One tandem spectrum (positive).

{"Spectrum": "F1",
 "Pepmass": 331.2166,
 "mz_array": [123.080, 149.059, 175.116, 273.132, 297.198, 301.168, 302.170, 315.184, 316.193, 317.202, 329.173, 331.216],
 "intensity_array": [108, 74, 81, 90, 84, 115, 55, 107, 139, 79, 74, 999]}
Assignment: Tentatively Leucomalachite green, CN(C)c1ccc(C(c2ccccc2)c2ccc(N(C)C)cc2)cc1 (C23H26N2, [M+H]+). Elutes at 179 s.

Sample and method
Organism or sample type: Cyanobacteria
MS platform: maXis
Study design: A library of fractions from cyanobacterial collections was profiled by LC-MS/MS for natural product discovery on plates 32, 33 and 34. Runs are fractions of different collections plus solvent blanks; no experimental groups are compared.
Study: Cyanobacteria Plate 32 33 34
